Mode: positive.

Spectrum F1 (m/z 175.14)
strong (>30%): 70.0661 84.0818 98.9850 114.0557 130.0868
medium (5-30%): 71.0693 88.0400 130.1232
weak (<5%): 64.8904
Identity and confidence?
Unknown. RT = 1137 s

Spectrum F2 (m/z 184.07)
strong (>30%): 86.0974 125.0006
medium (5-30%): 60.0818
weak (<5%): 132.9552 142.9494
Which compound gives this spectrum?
Low-mass fragments fit 60.0818 C3H10N+. RT = 1214 s

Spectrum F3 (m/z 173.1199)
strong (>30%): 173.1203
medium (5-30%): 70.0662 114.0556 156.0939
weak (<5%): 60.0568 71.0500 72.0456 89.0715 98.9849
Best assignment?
Low-mass fragments fit 71.0500 C4H7O+. RT = 1301 s

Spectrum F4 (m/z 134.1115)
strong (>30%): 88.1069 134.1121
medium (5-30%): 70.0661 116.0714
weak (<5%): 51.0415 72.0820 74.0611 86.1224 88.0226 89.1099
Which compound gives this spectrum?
Not annotated. RT = 1357 s

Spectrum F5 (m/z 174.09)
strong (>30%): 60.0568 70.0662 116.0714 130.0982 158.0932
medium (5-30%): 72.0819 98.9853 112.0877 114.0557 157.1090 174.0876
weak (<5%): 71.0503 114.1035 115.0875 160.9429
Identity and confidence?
Low-mass fragments fit 116.0714 C5H10NO2+, 114.0557 C5H8NO2+, 72.0819 C4H10N+, 70.0662 C4H8N+. RT = 1388 s

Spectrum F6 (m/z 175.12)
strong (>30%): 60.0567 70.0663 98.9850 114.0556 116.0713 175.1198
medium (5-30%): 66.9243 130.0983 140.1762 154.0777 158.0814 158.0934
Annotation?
Low-mass fragments fit 116.0713 C5H10NO2+, 114.0556 C5H8NO2+, 70.0663 C4H8N+. RT = 1597 s

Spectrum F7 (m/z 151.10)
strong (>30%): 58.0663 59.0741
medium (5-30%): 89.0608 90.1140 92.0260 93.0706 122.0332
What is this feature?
Low-mass fragments fit 93.0706 C7H9+. RT = 1714 s

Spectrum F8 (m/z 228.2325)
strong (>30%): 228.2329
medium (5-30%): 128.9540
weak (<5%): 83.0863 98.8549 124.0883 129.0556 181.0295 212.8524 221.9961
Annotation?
Low-mass fragments fit 83.0863 C6H11+. RT = 1776 s

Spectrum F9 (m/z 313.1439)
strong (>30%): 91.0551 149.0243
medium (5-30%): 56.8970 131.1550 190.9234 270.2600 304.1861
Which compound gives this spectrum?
Low-mass fragments fit 131.1550 C7H19N2+, 91.0551 C7H7+. RT = 1903 s

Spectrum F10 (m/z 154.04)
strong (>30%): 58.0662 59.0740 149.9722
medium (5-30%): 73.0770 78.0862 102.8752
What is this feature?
Low-mass fragments fit 73.0770 C3H9N2+. RT = 2011 s

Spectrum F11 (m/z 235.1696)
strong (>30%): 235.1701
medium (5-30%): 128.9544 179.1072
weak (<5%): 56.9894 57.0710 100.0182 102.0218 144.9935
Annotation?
Low-mass fragments fit 57.0710 C4H9+. RT = 2216 s

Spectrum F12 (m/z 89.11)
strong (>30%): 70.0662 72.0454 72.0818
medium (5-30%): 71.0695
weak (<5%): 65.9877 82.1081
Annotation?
Low-mass fragments fit 72.0818 C4H10N+. RT = 2315 s

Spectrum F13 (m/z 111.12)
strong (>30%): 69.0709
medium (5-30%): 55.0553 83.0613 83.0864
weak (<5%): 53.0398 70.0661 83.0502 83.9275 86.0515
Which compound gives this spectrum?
No annotation. RT = 2437 s

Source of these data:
Sample origin: Flavobacterium_sp
Mass spectrometer: Q Exactive
Preparation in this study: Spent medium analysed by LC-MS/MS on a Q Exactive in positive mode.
Strain: URHB0058
Treatment: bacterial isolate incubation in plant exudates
Material: spent medium
Method: Q Exactive, positive mode, LC-MS/MS
Dataset: Avena isolates exudates uptake
Tags: Avena, isolates, exudates, uptake
